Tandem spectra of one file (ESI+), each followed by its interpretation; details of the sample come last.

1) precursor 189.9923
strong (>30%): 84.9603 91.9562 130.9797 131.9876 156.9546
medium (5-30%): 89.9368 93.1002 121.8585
Reads as inorganic or metal-containing ion. RT 3.4 min.

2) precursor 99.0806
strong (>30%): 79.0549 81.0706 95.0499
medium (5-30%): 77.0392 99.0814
Ion C6H11O+, likely [M+H]+ of C6H10O; structure open. RT 3.3 min.

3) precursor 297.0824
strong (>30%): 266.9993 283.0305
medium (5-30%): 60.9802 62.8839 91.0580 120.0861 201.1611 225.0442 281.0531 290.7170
Likely iron adduct ion: FeC10H25O4S+. RT 3.4 min.

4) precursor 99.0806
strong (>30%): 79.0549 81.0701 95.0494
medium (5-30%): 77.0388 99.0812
Ion C6H11O+, likely [M+H]+ of C6H10O; structure open. RT 3.3 min.

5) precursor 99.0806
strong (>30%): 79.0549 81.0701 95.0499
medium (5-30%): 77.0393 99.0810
Ion C6H11O+, likely [M+H]+ of C6H10O; structure open. RT 3.4 min.

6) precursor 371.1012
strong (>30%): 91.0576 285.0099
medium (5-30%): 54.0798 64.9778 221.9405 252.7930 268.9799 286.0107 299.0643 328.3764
Reads as siloxane background ion. RT 3.2 min.

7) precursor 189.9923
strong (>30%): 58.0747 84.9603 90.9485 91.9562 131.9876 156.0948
Reads as inorganic or metal-containing ion. RT 3.2 min.

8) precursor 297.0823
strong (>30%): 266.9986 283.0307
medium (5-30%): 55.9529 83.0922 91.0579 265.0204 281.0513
Likely iron adduct ion: FeC10H25O4S+. RT 3.3 min.

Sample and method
MS platform: Thermo Fusion
Material: metabolite standards
Run type: standard
Project: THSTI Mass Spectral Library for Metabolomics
